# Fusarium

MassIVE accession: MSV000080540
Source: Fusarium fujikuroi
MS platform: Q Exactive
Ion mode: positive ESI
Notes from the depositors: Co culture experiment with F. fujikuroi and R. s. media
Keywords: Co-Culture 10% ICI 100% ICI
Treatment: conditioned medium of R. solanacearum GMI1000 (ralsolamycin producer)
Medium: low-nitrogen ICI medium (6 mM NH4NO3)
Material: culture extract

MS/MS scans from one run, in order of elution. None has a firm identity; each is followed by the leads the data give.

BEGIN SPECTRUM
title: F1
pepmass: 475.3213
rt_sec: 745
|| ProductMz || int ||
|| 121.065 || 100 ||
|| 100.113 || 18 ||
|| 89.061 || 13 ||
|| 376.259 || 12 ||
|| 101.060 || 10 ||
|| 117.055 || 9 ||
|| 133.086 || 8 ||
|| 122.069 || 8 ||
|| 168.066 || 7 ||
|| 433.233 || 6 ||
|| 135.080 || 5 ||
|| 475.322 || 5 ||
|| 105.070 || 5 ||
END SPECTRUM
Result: Small ions: 133.086 C6H13O3+, 121.065 C8H9O+, 117.055 C5H9O3+, 101.060 C5H9O2+, 100.113 C6H14N+, 89.061 C4H9O2+.

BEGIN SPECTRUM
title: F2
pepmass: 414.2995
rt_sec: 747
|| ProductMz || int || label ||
|| 115.076 || 100 || C6H11O2+ ||
|| 165.055 || 68 || C9H9O3+ ||
|| 355.263 || 63 || C24H35O2+ loss of C2H5NO ||
|| 191.034 || 52 ||  ||
|| 414.304 || 43 || C26H40NO3+ precursor ||
|| 339.268 || 42 || C24H35O+ loss of C2H5NO2 ||
|| 89.061 || 41 ||  ||
|| 105.070 || 32 || C8H9+ ||
|| 367.117 || 32 ||  ||
|| 221.080 || 28 ||  ||
|| 101.060 || 28 || C5H9O2+ ||
|| 76.040 || 26 || C2H6NO2+ ||
|| 161.133 || 25 || C12H17+ ||
|| 321.258 || 24 || C24H33+ loss of C2H7NO3 ||
|| 95.086 || 24 || C7H11+ ||
|| 135.117 || 22 || C10H15+ ||
|| 73.029 || 22 || C3H5O2+ ||
|| 121.102 || 22 || C9H13+ ||
END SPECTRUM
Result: [M+H-2H2O]+ of C26H43NO5; probably Glycoursodeoxycholic acid, CC(CCC(=O)NCC(=O)O)C1CCC2C3C(O)CC4CC(O)CCC4(C)C3CCC12C or a near isomer. (p = 0.74)

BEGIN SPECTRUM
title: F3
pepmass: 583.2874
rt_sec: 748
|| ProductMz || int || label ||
|| 583.286 || 100 || C31H44NaO9+ precursor ||
|| 89.061 || 37 ||  ||
|| 134.097 || 16 ||  ||
|| 471.310 || 14 ||  ||
|| 115.076 || 14 || C6H11O2+ ||
|| 337.252 || 11 ||  ||
|| 71.087 || 11 || C5H11+ ||
|| 57.071 || 10 ||  ||
|| 319.242 || 7 ||  ||
|| 117.055 || 7 || C5H9O3+ ||
|| 87.045 || 7 || C4H7O2+ ||
|| 105.070 || 6 || C8H9+ ||
|| 85.102 || 6 || C6H13+ ||
|| 355.263 || 6 ||  ||
|| 100.113 || 5 ||  ||
|| 133.086 || 5 ||  ||
|| 73.066 || 5 || C4H9O+ ||
|| 135.081 || 5 || C9H11O+ ||
END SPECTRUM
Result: Ion formula probably C31H44NaO9+. (p = 0.58)

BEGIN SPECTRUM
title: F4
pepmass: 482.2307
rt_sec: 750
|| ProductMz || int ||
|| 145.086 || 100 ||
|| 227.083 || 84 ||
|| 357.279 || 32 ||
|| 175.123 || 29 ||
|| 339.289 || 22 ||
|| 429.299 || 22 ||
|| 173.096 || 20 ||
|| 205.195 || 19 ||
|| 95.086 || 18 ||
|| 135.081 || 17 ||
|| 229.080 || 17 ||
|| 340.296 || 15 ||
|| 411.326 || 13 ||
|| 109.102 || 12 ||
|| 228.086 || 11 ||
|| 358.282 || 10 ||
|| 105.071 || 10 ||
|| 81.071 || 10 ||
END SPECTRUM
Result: Small ions: 135.081 C9H11O+, 109.102 C8H13+, 105.071 C8H9+, 95.086 C7H11+, 81.071 C6H9+.

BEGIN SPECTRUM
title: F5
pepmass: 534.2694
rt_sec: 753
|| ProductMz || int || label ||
|| 117.055 || 100 || C5H9O3+ ||
|| 173.096 || 62 || C12H13O+ ||
|| 131.071 || 32 || C6H11O3+ ||
|| 135.081 || 25 || C9H11O+ ||
|| 495.236 || 23 ||  ||
|| 173.081 || 22 || C8H13O4+ ||
|| 381.800 || 20 ||  ||
|| 426.799 || 19 ||  ||
|| 105.071 || 14 || C8H9+ ||
|| 496.238 || 14 ||  ||
|| 363.789 || 13 ||  ||
|| 174.100 || 10 ||  ||
|| 251.128 || 9 || C14H19O4+ ||
|| 336.804 || 9 ||  ||
|| 90.092 || 9 || C4H12NO+ ||
|| 408.786 || 8 ||  ||
|| 191.107 || 8 || C12H15O2+ ||
|| 497.242 || 8 ||  ||
END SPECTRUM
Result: Ion formula probably C28H40NO9+. (p = 0.68)

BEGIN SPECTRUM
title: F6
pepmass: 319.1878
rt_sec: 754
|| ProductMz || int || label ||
|| 105.071 || 100 || C8H9+ ||
|| 319.189 || 98 || C17H28NaO4+ precursor ||
|| 115.076 || 31 || C6H11O2+ ||
|| 95.086 || 17 || C7H11+ ||
|| 73.066 || 16 || C4H9O+ ||
|| 259.167 || 13 || C15H24NaO2+ loss of C2H4O2 ||
|| 271.206 || 13 ||  ||
|| 71.086 || 12 || C5H11+ ||
|| 101.060 || 11 || C5H9O2+ ||
|| 135.081 || 10 || C9H11O+ ||
|| 109.102 || 10 || C8H13+ ||
|| 173.096 || 10 || C12H13O+ ||
|| 303.234 || 9 ||  ||
|| 106.074 || 9 ||  ||
|| 317.212 || 8 ||  ||
|| 98.985 || 8 ||  ||
|| 143.070 || 8 || C7H11O3+ ||
|| 81.071 || 8 || C6H9+ ||
END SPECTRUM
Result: Ion formula probably C17H28NaO4+. (p = 0.73)

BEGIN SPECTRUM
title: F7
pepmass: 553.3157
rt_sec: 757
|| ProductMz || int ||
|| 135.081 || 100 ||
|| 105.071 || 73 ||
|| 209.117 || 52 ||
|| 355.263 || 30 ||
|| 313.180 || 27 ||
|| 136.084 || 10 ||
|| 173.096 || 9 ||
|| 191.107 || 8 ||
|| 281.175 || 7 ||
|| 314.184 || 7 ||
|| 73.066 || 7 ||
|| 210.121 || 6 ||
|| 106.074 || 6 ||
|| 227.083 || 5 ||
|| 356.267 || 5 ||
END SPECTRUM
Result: Small ions: 135.081 C9H11O+, 105.071 C8H9+.

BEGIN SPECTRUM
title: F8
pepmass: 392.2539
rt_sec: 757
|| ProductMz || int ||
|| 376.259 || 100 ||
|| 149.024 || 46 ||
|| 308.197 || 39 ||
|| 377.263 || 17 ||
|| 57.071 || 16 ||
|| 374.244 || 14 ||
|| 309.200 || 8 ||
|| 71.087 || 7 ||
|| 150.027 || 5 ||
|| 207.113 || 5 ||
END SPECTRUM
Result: Ion formula probably C21H34N3O4+. The call may need more than this one scan.

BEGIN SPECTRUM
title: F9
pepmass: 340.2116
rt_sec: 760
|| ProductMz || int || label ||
|| 105.071 || 100 || C8H9+ ||
|| 81.071 || 20 || C6H9+ ||
|| 95.086 || 19 || C7H11+ ||
|| 67.055 || 15 || C5H7+ ||
|| 89.061 || 13 ||  ||
|| 109.102 || 10 || C8H13+ ||
|| 87.081 || 10 || C5H11O+ ||
|| 106.074 || 9 ||  ||
|| 71.087 || 7 || C5H11+ ||
|| 83.087 || 6 || C6H11+ ||
|| 69.071 || 6 || C5H9+ ||
|| 271.131 || 6 ||  ||
|| 123.117 || 6 || C9H15+ ||
|| 121.102 || 5 || C9H13+ ||
|| 107.086 || 5 || C8H11+ ||
|| 85.102 || 5 || C6H13+ ||
|| 133.086 || 5 ||  ||
|| 135.118 || 4 || C10H15+ ||
END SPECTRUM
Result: Ion formula probably C18H30NO5+. (p = 0.63)

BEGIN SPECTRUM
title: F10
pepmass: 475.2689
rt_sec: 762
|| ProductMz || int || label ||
|| 117.055 || 100 || C5H9O3+ ||
|| 135.081 || 37 || C9H11O+ ||
|| 209.117 || 15 || C12H17O3+ ||
|| 265.180 || 13 || C16H25O3+ ||
|| 100.113 || 10 ||  ||
|| 173.096 || 10 || C12H13O+ ||
|| 89.061 || 9 ||  ||
|| 118.058 || 6 ||  ||
|| 376.259 || 6 ||  ||
|| 251.128 || 5 || C14H19O4+ ||
|| 133.086 || 5 ||  ||
|| 357.278 || 4 ||  ||
END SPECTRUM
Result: Ion formula probably C27H39O7+. (p = 0.60).
Chance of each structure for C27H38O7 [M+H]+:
CCOc1ccc(COC2C(C3COC4(CCCCC4)O3)OC3OC4(CCCCC4)OC32)cc1 0.20
CCOc1ccc(COCC2OC3OC4(CCCCC4)OC3C3OC4(CCCCC4)OC23)cc1 0.11
Cc1cc(CCC(=O)CCc2cc(C)c(OCC(O)CO)c(C)c2)cc(C)c1OCC(O)CO 0.07
something else 0.62

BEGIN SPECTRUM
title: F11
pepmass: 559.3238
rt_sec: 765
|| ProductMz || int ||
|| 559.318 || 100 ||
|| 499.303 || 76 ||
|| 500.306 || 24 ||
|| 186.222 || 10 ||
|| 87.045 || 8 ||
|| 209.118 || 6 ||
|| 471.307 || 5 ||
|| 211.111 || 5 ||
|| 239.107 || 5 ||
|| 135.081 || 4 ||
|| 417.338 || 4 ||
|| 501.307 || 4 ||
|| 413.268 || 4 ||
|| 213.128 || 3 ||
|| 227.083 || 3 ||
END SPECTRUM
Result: Mass differences fit C2H4O2 to 499.303. Small ions: 135.081 C9H11O+, 87.045 C4H7O2+.

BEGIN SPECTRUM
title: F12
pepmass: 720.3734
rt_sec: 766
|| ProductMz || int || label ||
|| 84.082 || 100 ||  ||
|| 117.055 || 85 || C5H9O3+ ||
|| 173.096 || 83 || C12H13O+ ||
|| 135.045 || 43 || C8H7O2+ ||
|| 579.534 || 22 ||  ||
|| 140.071 || 15 ||  ||
|| 259.144 || 13 ||  ||
|| 158.084 || 13 ||  ||
|| 251.128 || 12 || C14H19O4+ ||
|| 135.081 || 11 || C9H11O+ ||
|| 131.050 || 11 || C9H7O+ ||
|| 71.087 || 10 || C5H11+ ||
|| 161.096 || 10 || C11H13O+ ||
|| 209.117 || 9 || C12H17O3+ ||
|| 311.234 || 9 ||  ||
|| 160.076 || 9 || C10H10NO+ ||
|| 85.102 || 9 || C6H13+ ||
|| 189.091 || 9 || C12H13O2+ ||
END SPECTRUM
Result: Ion formula probably C41H54NO10+. This scan alone may not settle the call. (p = 0.87)

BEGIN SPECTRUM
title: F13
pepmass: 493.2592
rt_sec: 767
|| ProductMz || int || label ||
|| 135.081 || 100 || C9H11O+ ||
|| 117.055 || 55 || C5H9O3+ ||
|| 209.118 || 36 || C12H17O3+ ||
|| 265.180 || 15 || C16H25O3+ ||
|| 173.096 || 15 || C12H13O+ ||
|| 136.084 || 10 ||  ||
|| 325.180 || 8 || C21H25O3+ ||
|| 251.128 || 7 || C14H19O4+ ||
|| 210.121 || 5 ||  ||
|| 336.803 || 5 ||  ||
|| 191.107 || 4 || C12H15O2+ ||
|| 426.797 || 4 ||  ||
END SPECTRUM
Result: Likely formula C30H36O6 ([M+H]+, ion C30H37O6+). (p = 0.87).
Chance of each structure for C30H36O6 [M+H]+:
C=C(C)c1ccc(OCC(O)COc2ccc(C(C)(C)c3ccc(OCC(O)CO)cc3)cc2)cc1 (in silico) 0.18
something else 0.82

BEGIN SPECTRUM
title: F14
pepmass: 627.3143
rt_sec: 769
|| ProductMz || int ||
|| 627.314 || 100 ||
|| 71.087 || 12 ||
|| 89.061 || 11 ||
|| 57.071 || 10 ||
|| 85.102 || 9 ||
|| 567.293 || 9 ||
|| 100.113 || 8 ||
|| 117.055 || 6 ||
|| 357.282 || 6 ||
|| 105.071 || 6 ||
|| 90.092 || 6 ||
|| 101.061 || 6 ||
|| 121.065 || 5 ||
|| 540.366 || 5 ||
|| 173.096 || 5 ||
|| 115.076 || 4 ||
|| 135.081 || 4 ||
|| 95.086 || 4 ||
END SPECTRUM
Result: Small ions: 135.081 C9H11O+, 121.065 C8H9O+, 117.055 C5H9O3+, 115.076 C6H11O2+, 105.071 C8H9+, 101.061 C5H9O2+, 100.113 C6H14N+, 95.086 C7H11+, 90.092 C4H12NO+, 89.061 C4H9O2+, 85.102 C6H13+.

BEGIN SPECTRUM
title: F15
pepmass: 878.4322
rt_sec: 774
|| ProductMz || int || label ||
|| 135.081 || 100 || C9H11O+ ||
|| 117.055 || 97 || C5H9O3+ ||
|| 173.096 || 70 || C12H13O+ ||
|| 209.117 || 44 || C12H17O3+ ||
|| 325.181 || 43 || C21H25O3+ ||
|| 191.107 || 18 || C12H15O2+ ||
|| 251.128 || 15 || C14H19O4+ ||
|| 493.257 || 12 ||  ||
|| 457.235 || 12 ||  ||
|| 405.057 || 12 ||  ||
|| 326.183 || 11 ||  ||
|| 174.100 || 6 ||  ||
|| 131.070 || 6 || C6H11O3+ ||
|| 133.065 || 6 || C9H9O+ ||
|| 458.238 || 5 ||  ||
|| 136.084 || 5 ||  ||
|| 535.269 || 5 || C32H39O7+ ||
END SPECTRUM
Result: Ion formula probably C48H64NO14+. (p = 0.58)
